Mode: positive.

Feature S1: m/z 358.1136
(85.0285,16)
(150.0551,195) = C8H8NO2+
(151.0586,20)
(178.0499,999) = C9H8NO3+ loss of C6H12O6
(179.0533,118)
(196.0604,74) = C9H10NO4+ loss of C6H10O5
What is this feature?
Likely HMBOA + O-Hex, COc1ccc2c(c1)OC(OC1OC(CO)C(O)C(O)C1O)C(=O)N2 or a close isomer (C15H19NO9, [M+H]+). RT 2.0 min.
Structure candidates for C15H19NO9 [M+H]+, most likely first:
- HMBOA + O-Hex, COc1ccc2c(c1)OC(OC1OC(CO)C(O)C(O)C1O)C(=O)N2: 75%
- COc1ccc2c(c1)OC(C1OC(CO)C(O)C(O)C1O)C(=O)N2O: 3%
- not listed: 22%

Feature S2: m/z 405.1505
(85.0649,168) = C5H9O+
(131.0856,74) = C10H11+
(145.1012,36)
(149.0962,74) = C10H13O+
(163.1118,38)
(167.1067,72) = C10H15O2+
(178.0498,70) = C9H8NO3+
(180.0655,113) = C9H10NO3+
(191.1067,182) = C12H15O2+
(208.0605,999) = C10H10NO4+ loss of C6H15NO6
(209.0639,138)
(209.1173,233) = C12H17O3+ loss of C4H8N2O7
(226.0712,132) = C10H12NO5+ loss of C6H13NO5
(227.1279,310) = C12H19O4+ loss of C4H6N2O6
Which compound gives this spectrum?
Tentative composition C16H25N2O10+. RT 2.0 min.
Structure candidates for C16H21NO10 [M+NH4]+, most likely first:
- COc1ccc2c(c1OC)OC(OC1OC(CO)C(O)C(O)C1O)C(=O)N2: 38%
- CON1C(=O)C(OC2OC(CO)C(O)C(O)C2O)Oc2cc(CO)ccc21: 5%
- not listed: 57%

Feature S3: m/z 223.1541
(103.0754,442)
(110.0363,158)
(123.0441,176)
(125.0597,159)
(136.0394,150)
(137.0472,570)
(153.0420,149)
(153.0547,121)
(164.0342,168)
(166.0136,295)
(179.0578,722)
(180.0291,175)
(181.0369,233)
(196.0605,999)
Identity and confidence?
Ion formula C10H23O5+; adduct and structure open. Much of the strong signal is not assigned to this ion. RT 2.0 min.

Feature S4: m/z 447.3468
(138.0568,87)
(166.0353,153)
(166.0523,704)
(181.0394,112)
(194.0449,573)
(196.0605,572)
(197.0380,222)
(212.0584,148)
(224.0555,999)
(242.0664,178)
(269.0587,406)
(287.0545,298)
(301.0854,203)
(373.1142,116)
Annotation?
Tentative composition C28H47O4+. A better scan would help confirm this. Much of the strong signal is not assigned to this ion. RT 2.0 min.

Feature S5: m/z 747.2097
(85.0286,14)
(95.0491,31)
(110.0601,49) = C6H8NO+
(122.0600,27)
(123.0441,38)
(138.0550,46) = C7H8NO2+
(151.0264,11)
(166.0499,891) = C8H8NO3+
(167.0534,85)
(194.0448,999) = C9H8NO4+
(195.0483,111)
(212.0554,320) = C9H10NO5+
(213.0588,37)
(447.3472,10)
What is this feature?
Tentative composition C30H39N2O20+. Likely class: Organooxygen compounds. RT 2.0 min.
Structure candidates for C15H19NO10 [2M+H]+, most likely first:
- DIMBOA + O-Hex, COc1ccc2c(c1)OC(OC1OC(CO)C(O)C(O)C1O)C(=O)N2O: 30%
- not listed: 70%

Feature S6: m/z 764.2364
(85.0285,36)
(95.0491,19)
(110.0601,30)
(122.0599,19)
(123.0440,27)
(138.0549,40) = C7H8NO2+
(145.0495,13)
(166.0499,880) = C8H8NO3+
(167.0534,72)
(194.0448,999) = C9H8NO4+
(195.0482,104)
(212.0553,661) = C9H10NO5+
(213.0587,66)
(294.0281,14)
What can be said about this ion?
Tentative composition C30H42N3O20+. Another ion of the same compound would help confirm this. RT 2.0 min.

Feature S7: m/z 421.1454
(85.0285,19)
(125.0597,16)
(137.0472,63)
(153.0544,66) = C8H9O3+
(164.0343,20)
(168.0656,21)
(179.0577,24)
(181.0369,144) = C8H7NO4+•
(196.0604,671) = C9H10NO4+
(197.0638,78)
(224.0554,999) = C10H10NO5+ loss of C6H15NO6
(225.0592,141)
(242.0658,159) = C10H12NO6+ loss of C6H13NO5
(243.0690,23)
Which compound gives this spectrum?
Likely COc1ccc2c(c1OC)OC(OC1OC(CO)C(O)C(O)C1O)C(=O)N2O or a close isomer (C16H21NO11, [M+NH4]+). Likely class: Organooxygen compounds. RT 2.0 min.
Structure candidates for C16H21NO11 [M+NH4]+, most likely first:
- COc1ccc2c(c1OC)OC(OC1OC(CO)C(O)C(O)C1O)C(=O)N2O: 72%
- not listed: 28%

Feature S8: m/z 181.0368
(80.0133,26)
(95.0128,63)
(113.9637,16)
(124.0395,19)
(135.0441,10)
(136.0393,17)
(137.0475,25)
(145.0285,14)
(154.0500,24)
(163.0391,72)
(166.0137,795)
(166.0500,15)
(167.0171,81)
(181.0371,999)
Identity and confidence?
Reads as calcium adduct ion (CaC2H11N3O4+). RT 2.0 min.

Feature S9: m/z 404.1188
(123.0441,36)
(125.0596,34)
(137.0473,132) = C7H7NO2+•
(153.0544,98) = C8H9O3+
(164.0343,34)
(166.0135,32)
(168.0657,34)
(179.0578,52)
(181.0370,204) = C8H7NO4+•
(196.0605,773) = C9H10NO4+
(197.0639,96)
(224.0556,999) = C10H10NO5+ loss of C6H12O6
(225.0594,153)
(242.0659,43) = C10H12NO6+ loss of C6H10O5
Identity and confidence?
Tentatively COc1ccc2c(c1OC)OC(OC1OC(CO)C(O)C(O)C1O)C(=O)N2O or a related isomer (C16H21NO11, [M+H]+). Likely class: Organooxygen compounds. RT 2.0 min.
Structure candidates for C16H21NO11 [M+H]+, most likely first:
- COc1ccc2c(c1OC)OC(OC1OC(CO)C(O)C(O)C1O)C(=O)N2O: 58%
- COc1cc2c(cc1OC)N(O)C(=O)C(OC1OC(CO)C(O)C(O)C1O)O2 (in silico): 3%
- not listed: 39%

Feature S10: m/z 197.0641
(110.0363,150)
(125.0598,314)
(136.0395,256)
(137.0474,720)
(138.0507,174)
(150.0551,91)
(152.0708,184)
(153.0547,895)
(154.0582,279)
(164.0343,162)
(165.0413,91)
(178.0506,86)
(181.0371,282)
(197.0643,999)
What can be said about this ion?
Likely formula C9H9NO4 ([M+H]+, ion C9H10NO4+). What was isolated is the M+1 isotope of that ion. RT 2.0 min.

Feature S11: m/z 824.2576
(137.0473,28)
(153.0546,45) = C8H9O3+
(164.0344,17)
(168.0655,15)
(179.0577,10)
(181.0370,101) = C8H7NO4+•
(196.0605,603) = C9H10NO4+
(197.0639,61)
(224.0556,999) = C10H10NO5+
(225.0593,134)
(242.0660,541) = C10H12NO6+
(243.0692,66)
(447.3479,14)
Best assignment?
Tentative composition C32H46N3O22+. Another ion of the same compound would help confirm this. RT 2.0 min.

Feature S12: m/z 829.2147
(169.0474,25)
(185.0422,588) = C6H10NaO5+
(186.0458,41)
(191.0553,130) = C7H11O6+
(203.0526,132) = C6H12NaO6+
(218.0425,30)
(231.0477,342) = C7H12NaO7+
(232.0508,29)
(246.0372,30)
(409.0982,33)
(426.1009,999) = C16H21NNaO11+
(427.1041,212)
(427.9921,21)
(428.1075,26)
What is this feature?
Tentative composition C32H42N2NaO22+. Likely class: Organooxygen compounds. RT 2.0 min.

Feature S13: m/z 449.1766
(110.0602,159) = C6H8NO+
(122.0601,55) = C7H8NO+
(123.0439,35)
(138.0551,549) = C7H8NO2+
(153.0549,41) = C8H9O3+
(166.0500,999) = C8H8NO3+
(194.0449,91) = C9H8NO4+
(196.0605,136) = C9H10NO4+
(224.0556,206) = C10H10NO5+
(225.0590,32)
(226.0724,28)
(242.0659,48) = C10H12NO6+
(375.1193,73)
(376.1219,39)
Which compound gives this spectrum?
Likely formula C18H25NO11 ([M+NH4]+, ion C18H29N2O11+). A better scan would help confirm this. RT 2.0 min.

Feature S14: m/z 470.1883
(83.0493,61) = C5H7O+
(111.0442,141) = C6H7O2+
(139.0390,30)
(153.0548,115) = C8H9O3+
(157.0498,251) = C7H9O4+
(157.0882,28)
(158.0529,24)
(166.0501,31)
(171.0653,999) = C8H11O4+
(172.0687,115)
(185.0835,31)
(234.9898,23)
(251.9800,29)
(447.3447,22)
Which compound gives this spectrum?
Likely formula C18H28O13 ([M+NH4]+, ion C18H32NO13+). RT 2.1 min.

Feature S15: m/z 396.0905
(141.0538,19)
(157.0496,20)
(161.0446,32)
(169.0474,41) = C6H10NaO4+
(185.0422,999) = C6H10NaO5+
(186.0457,81)
(188.0348,18)
(203.0527,176) = C6H12NaO6+ loss of C9H7NO4
(216.0271,26)
(231.0264,20)
(231.0477,404) = C7H12NaO7+ loss of C8H7NO3
(232.0513,40)
(379.0879,43)
(396.0904,135) = precursor
Identity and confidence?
Likely DIMBOA + O-Hex, COc1ccc2c(c1)OC(OC1OC(CO)C(O)C(O)C1O)C(=O)N2O or a close isomer (C15H19NO10, [M+Na]+). RT 2.1 min.
Structure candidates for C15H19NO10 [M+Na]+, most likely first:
- DIMBOA + O-Hex, COc1ccc2c(c1)OC(OC1OC(CO)C(O)C(O)C1O)C(=O)N2O: 86%
- not listed: 14%

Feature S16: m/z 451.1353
(95.0492,19)
(110.0601,155) = C6H8NO+
(111.0634,12)
(122.0601,44) = C7H8NO+
(123.0441,31)
(138.0551,528) = C7H8NO2+
(139.0584,49)
(151.0266,12)
(153.0548,21)
(166.0500,999) = C8H8NO3+
(167.0535,105)
(194.0449,73) = C9H8NO4+
(226.0713,29)
(447.3471,16)
Identity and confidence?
Tentative composition C20H23N2O10+. RT 2.1 min.
Structure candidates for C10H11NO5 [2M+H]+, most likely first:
- HDMBOA, COc1ccc2c(c1)OC(O)C(=O)N2OC: 30%
- 4-hydroxy-2,7-dimethoxy-1,4-benzoxazin-3-one, COc1ccc2c(c1)OC(OC)C(=O)N2O: 14%
- not listed: 56%

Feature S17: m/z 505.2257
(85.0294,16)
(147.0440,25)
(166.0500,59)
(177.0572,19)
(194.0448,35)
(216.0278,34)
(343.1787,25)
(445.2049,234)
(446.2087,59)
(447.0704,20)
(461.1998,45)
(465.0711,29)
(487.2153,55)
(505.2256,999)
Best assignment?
Neutral losses: H2O to 487.2153, C2H4O2 to 445.2049. Formula candidates: C25H31F2N4O5+ (81% of fragment height). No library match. RT 2.1 min.

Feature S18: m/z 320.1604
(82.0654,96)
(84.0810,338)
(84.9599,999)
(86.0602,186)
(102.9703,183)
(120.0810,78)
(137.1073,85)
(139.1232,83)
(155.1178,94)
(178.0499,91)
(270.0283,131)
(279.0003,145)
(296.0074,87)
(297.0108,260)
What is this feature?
Low-mass fragments fit 139.1232 C8H15N2+, 137.1073 C8H13N2+, 120.0810 C8H10N+, 86.0602 C4H8NO+, 84.0810 C5H10N+, 82.0654 C5H8N+. Formula: undetermined. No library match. RT 2.1 min.

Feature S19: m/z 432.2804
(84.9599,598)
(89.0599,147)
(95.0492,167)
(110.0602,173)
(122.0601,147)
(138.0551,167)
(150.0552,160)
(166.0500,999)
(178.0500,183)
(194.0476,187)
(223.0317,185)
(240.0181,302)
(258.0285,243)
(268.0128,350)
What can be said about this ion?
Tentative composition C18H42NO10+. RT 2.1 min.

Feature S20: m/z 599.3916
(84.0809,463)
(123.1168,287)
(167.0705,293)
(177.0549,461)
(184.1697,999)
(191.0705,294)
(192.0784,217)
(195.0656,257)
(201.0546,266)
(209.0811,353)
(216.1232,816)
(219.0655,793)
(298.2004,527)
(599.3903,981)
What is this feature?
Low-mass fragments fit 123.1168 C9H15+, 84.0809 C5H10N+. Formula: undetermined. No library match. RT 2.1 min.

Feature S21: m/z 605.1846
(84.9599,48)
(185.0422,65) = C6H10NaO5+
(200.0317,90)
(254.0330,264)
(270.0283,142)
(272.0438,239)
(288.0387,45)
(294.0277,162)
(296.0617,46)
(312.0383,123)
(380.0955,192) = C14H20O12+•
(443.1315,999) = C21H24NaO9+ loss of C6H10O5
(444.1351,259)
(605.1844,253) = precursor
Annotation?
Likely formula C27H34O14 ([M+Na]+, ion C27H34NaO14+). RT 2.1 min.

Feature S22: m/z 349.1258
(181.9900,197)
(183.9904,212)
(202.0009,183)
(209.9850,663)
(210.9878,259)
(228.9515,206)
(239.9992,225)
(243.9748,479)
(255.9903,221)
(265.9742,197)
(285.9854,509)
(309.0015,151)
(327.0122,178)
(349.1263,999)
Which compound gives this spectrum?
Tentative composition C16H22NaO7+. Another ion of the same compound would help confirm this. Much of the strong signal is not assigned to this ion. RT 2.1 min.

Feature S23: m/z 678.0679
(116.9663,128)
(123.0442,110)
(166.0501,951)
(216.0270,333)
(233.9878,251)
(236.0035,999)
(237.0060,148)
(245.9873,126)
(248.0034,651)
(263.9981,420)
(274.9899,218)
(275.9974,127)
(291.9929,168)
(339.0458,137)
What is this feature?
Low-mass fragments fit 123.0442 C7H7O2+. Formula: undetermined. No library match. RT 2.2 min.

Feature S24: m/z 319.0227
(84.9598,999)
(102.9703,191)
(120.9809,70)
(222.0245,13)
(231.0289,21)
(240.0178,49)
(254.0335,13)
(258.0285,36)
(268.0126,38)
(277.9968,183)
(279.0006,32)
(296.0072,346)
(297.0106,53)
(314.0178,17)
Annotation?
Reads as calcium adduct ion (CaC12H11N2O6+). RT 2.2 min.

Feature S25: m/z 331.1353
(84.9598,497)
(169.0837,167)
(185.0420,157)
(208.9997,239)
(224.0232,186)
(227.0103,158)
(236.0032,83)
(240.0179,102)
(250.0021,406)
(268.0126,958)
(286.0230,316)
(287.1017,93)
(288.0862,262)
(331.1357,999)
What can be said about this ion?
Tentative composition C13H24NaO8+. A better scan would help confirm this. Much of the strong signal is not assigned to this ion. RT 2.2 min.

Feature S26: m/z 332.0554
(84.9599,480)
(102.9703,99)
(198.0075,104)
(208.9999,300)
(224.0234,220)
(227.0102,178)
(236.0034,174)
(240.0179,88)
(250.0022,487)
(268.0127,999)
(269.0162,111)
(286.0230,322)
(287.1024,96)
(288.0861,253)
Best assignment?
Reads as metal adduct ion. RT 2.2 min.

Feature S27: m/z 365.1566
(83.0613,14)
(85.0291,12) = C4H5O2+
(93.0699,35) = C7H9+
(121.1012,63)
(122.1058,12)
(139.1135,13)
(167.1086,20)
(185.0451,17) = C8H9O5+ loss of C9H17NaO2
(203.0528,78) = C6H12NaO6+ loss of C11H14O
(271.0464,15)
(320.1960,29)
(321.1001,27)
(333.1626,13)
(365.1571,999) = precursor
Identity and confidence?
Likely formula C17H26O7 ([M+Na]+, ion C17H26NaO7+). A better scan would help confirm this. RT 2.2 min.
Structure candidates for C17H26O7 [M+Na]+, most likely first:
- CC(C)(CCc1ccc(O)cc1)OC1OC(CO)C(O)C(O)C1O: 22%
- Jasmolone glucoside, CCC=CCC1=C(C)C(OC2OC(CO)C(O)C(O)C2O)CC1=O: 3%
- not listed: 75%

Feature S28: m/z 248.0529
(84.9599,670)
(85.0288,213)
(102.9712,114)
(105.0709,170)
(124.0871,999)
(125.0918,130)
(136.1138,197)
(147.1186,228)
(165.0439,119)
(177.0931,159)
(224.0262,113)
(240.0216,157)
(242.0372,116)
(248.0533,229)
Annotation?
Tentative composition C10H11NNaO5+. A better scan would help confirm this. Much of the strong signal is not assigned to this ion. RT 2.2 min.

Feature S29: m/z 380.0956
(106.0663,105)
(110.0609,61) = C6H8NO+
(110.0726,139)
(138.0563,116)
(156.0772,314)
(163.0413,111)
(185.0422,185) = C6H10NaO5+ loss of C9H9NO4
(194.0448,516) = C9H8NO4+ loss of C6H11NaO5
(218.0460,134) = C11H8NO4+ loss of C4H11NaO5
(220.0944,726) = C10H15NNaO3+ loss of C5H4O6
(316.1714,130)
(337.1266,61)
(362.1718,244)
(380.0954,999) = precursor
What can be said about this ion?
Likely formula C15H19NO9 ([M+Na]+, ion C15H19NNaO9+). A better scan would help confirm this. RT 2.2 min.
Structure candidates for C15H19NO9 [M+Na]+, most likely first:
- CON1C(=O)C(OC2OC(CO)C(O)C(O)C2O)Oc2ccccc21: 32%
- not listed: 68%

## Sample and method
Organism or sample type: Zea mays
MS platform: Q-Exactive
Preparation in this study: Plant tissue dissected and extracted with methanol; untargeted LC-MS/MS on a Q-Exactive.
Material: corn plant tissue
Extract: methanol
Treatment: untreated control
Project: Corn-Bacillus Interaction V
Accession: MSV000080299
